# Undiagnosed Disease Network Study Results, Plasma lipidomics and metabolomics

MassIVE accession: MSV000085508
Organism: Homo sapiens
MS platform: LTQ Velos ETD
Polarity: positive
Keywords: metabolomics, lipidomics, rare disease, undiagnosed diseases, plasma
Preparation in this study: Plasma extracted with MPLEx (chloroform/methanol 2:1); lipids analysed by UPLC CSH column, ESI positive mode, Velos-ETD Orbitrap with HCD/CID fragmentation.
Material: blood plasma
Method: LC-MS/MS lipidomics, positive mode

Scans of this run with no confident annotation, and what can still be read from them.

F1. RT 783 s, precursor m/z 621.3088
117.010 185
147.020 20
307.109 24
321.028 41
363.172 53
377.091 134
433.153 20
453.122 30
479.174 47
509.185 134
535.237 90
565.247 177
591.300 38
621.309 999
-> Likely formula C33H50O7P2 ([M+H]+, ion C33H51O7P2+). This scan alone may not settle the call. Estimated probability 0.87.
Candidates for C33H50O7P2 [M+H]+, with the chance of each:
  CC(C)(C)c1ccc(OP2OCC3(CO2)COP(=O)(Oc2ccc(C(C)(C)C)cc2C(C)(C)C)OC3)c(C(C)(C)C)c1 (29%)
  CC(C)(C)c1ccc(OP2(=O)OCC3(CO2)COP(=O)(c2ccc(C(C)(C)C)cc2C(C)(C)C)OC3)c(C(C)(C)C)c1 (in silico) (3%)
  other (68%)
Peak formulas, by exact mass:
  m/z 147.020 C5H8O3P+
  m/z 307.109 C16H20O4P+
  m/z 321.028 C11H15O7P2+
  m/z 363.172 C20H28O4P+
  m/z 377.091 C15H23O7P2+
  m/z 433.153 C19H31O7P2+
  m/z 453.122 C21H27O7P2+
  m/z 479.174 C24H33O6P2+
  m/z 509.185 C25H35O7P2+
  m/z 535.237 C28H41O6P2+
  m/z 565.247 C29H43O7P2+
  m/z 591.300 C32H49O6P2+
  m/z 621.309 C33H51O7P2+ precursor

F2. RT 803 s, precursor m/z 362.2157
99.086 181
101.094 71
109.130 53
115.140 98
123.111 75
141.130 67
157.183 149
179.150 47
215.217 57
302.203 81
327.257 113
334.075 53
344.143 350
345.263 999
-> Composition C17H32NO7+; not identified further. This scan alone may not settle the call.

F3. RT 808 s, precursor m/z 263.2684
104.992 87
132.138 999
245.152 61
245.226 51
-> Tentative composition C14H35N2O2+. Estimated probability 0.74.
Peak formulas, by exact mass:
  m/z 132.138 C7H18NO+

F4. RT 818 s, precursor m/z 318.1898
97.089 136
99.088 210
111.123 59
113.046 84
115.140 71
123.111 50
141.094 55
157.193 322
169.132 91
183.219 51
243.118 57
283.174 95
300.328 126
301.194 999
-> Composition C15H28NO6+; not identified further. This scan alone may not settle the call. Some main peaks are unassigned, so the spectrum may be mixed.

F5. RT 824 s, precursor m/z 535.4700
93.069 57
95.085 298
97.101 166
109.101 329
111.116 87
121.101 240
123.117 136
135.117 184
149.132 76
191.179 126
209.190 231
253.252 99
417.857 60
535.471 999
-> Tentative composition C34H63O4+.
Peak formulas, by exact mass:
  m/z 93.069 C7H9+
  m/z 95.085 C7H11+
  m/z 97.101 C7H13+
  m/z 109.101 C8H13+
  m/z 111.116 C8H15+
  m/z 121.101 C9H13+
  m/z 123.117 C9H15+
  m/z 135.117 C10H15+
  m/z 149.132 C11H17+
  m/z 191.179 C14H23+
  m/z 209.190 C14H25O+
  m/z 253.252 C17H33O+
  m/z 535.471 C34H63O4+ precursor

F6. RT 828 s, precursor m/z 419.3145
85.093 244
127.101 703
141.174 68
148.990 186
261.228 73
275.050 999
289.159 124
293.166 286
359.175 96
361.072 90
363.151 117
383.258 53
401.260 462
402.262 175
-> Composition C26H43O4+; not identified further. This scan alone may not settle the call. Some main peaks are unassigned, so the spectrum may be mixed.

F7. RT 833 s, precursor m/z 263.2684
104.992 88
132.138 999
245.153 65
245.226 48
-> Tentative composition C14H35N2O2+. Estimated probability 0.74.
Peak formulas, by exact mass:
  m/z 132.138 C7H18NO+

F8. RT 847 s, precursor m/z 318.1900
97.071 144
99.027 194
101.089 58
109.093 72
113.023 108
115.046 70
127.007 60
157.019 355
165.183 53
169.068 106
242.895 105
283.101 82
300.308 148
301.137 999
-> Composition C15H28NO6+; not identified further. This scan alone may not settle the call. Some main peaks are unassigned, so the spectrum may be mixed.

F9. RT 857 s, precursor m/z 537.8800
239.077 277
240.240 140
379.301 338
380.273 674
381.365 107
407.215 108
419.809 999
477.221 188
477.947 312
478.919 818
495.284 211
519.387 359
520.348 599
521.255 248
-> Likely inorganic or metal-containing ion. This scan alone may not settle the call. Estimated probability 0.78.

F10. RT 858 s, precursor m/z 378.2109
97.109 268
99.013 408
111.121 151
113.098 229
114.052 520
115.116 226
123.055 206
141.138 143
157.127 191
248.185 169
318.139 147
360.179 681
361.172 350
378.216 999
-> Low-mass fragments fit 141.138 C8H17N2+, 123.055 C6H7N2O+. No confident formula. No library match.

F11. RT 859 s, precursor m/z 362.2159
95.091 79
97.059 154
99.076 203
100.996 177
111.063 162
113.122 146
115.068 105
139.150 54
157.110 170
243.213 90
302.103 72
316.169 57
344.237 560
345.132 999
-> Composition C17H32NO7+; not identified further. This scan alone may not settle the call.

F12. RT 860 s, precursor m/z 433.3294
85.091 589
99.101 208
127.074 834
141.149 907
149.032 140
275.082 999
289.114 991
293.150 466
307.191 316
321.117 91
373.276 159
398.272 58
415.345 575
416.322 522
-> Tentative composition C27H45O4+. Some main peaks are unassigned, so the spectrum may be mixed.

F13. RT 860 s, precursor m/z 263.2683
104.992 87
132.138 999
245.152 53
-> Tentative composition C14H35N2O2+. Estimated probability 0.74.
Peak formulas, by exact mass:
  m/z 132.138 C7H18NO+

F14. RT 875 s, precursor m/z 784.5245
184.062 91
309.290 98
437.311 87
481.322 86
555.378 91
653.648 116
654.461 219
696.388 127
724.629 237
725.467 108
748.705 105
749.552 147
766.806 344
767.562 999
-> Tentative composition C46H75NO7P+. This scan alone may not settle the call. Some main peaks are unassigned, so the spectrum may be mixed.

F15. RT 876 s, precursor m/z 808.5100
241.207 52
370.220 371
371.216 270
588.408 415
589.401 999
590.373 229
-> Tentative composition C48H69N3NaO6+. What was isolated is the M+2 isotope of that ion. Estimated probability 0.57.

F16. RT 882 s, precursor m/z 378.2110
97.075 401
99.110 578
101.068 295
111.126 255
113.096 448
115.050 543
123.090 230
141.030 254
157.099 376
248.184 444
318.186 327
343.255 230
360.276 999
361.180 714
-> Low-mass fragments fit 115.050 C4H7N2O2+, 97.075 C5H9N2+. No confident formula. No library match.

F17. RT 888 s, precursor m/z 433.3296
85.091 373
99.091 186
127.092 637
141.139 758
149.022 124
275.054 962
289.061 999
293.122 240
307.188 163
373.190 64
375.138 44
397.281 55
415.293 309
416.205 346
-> Tentative composition C27H45O4+. This scan alone may not settle the call. Some main peaks are unassigned, so the spectrum may be mixed.

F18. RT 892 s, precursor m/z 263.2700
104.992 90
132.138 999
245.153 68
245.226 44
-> Tentative composition C14H35N2O2+. Estimated probability 0.74.
Peak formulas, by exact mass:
  m/z 132.138 C7H18NO+

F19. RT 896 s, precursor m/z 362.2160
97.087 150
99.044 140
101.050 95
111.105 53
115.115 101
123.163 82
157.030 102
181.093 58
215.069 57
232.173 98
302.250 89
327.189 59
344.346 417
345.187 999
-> Composition C17H32NO7+; not identified further. This scan alone may not settle the call.

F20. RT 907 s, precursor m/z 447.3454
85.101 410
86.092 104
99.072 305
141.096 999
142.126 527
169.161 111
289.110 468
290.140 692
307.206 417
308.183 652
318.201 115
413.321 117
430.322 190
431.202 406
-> Tentative composition C28H47O4+. Some main peaks are unassigned, so the spectrum may be mixed.

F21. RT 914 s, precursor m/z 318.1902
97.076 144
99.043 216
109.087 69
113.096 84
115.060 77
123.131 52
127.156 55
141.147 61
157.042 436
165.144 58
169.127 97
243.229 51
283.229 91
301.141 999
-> Composition C15H28NO6+; not identified further. This scan alone may not settle the call. Some main peaks are unassigned, so the spectrum may be mixed.

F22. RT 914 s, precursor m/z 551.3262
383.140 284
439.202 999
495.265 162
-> Tentatively bis(2,4-ditert-butylphenyl) phenyl phosphate, CC(C)(C)c1ccc(OP(=O)(Oc2ccccc2)Oc2ccc(C(C)(C)C)cc2C(C)(C)C)c(C(C)(C)C)c1 (C34H47O4P, [M+H]+). Estimated probability 0.55.
Candidates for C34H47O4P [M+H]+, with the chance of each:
  bis(2,4-ditert-butylphenyl) phenyl phosphate, CC(C)(C)c1ccc(OP(=O)(Oc2ccccc2)Oc2ccc(C(C)(C)C)cc2C(C)(C)C)c(C(C)(C)C)c1 (55%)
  other (45%)
Peak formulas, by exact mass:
  m/z 383.140 C22H24O4P+
  m/z 439.202 C26H32O4P+
  m/z 495.265 C30H40O4P+

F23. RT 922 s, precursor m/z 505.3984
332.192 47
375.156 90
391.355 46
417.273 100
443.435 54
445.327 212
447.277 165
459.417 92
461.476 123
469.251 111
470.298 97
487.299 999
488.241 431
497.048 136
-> Tentative composition C30H53N2O4+. This scan alone may not settle the call.

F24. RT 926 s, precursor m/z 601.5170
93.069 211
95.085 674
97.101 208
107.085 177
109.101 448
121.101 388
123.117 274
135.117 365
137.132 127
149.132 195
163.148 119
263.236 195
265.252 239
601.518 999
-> Likely formula C39H70O5 ([M+H-H2O]+, ion C39H69O4+). Estimated probability 0.84.
Peak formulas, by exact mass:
  m/z 93.069 C7H9+
  m/z 95.085 C7H11+
  m/z 97.101 C7H13+
  m/z 107.085 C8H11+
  m/z 109.101 C8H13+
  m/z 121.101 C9H13+
  m/z 123.117 C9H15+
  m/z 135.117 C10H15+
  m/z 137.132 C10H17+
  m/z 149.132 C11H17+
  m/z 163.148 C12H19+
  m/z 263.236 C18H31O+
  m/z 265.252 C18H33O+
  m/z 601.518 C39H69O4+ precursor

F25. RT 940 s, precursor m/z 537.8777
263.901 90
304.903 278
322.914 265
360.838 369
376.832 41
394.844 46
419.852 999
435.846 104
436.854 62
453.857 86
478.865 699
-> Likely inorganic or metal-containing ion. Estimated probability 0.80.

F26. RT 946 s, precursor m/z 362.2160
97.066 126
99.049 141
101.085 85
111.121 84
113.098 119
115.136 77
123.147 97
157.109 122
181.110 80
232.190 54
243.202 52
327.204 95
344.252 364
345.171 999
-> Composition C17H32NO7+; not identified further. This scan alone may not settle the call.

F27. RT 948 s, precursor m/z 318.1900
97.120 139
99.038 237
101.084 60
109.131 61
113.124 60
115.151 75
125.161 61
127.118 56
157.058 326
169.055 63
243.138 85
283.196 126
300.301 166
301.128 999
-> Composition C15H28NO6+; not identified further. This scan alone may not settle the call. Some main peaks are unassigned, so the spectrum may be mixed.

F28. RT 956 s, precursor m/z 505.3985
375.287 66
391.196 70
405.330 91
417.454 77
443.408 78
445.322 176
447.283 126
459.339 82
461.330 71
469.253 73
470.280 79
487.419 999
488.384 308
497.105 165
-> Tentative composition C30H53N2O4+. This scan alone may not settle the call.

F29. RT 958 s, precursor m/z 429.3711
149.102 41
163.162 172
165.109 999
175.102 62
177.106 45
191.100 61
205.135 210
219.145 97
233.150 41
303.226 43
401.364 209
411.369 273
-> Composition C29H49O2+; not identified further. This scan alone may not settle the call. Some main peaks are unassigned, so the spectrum may be mixed.
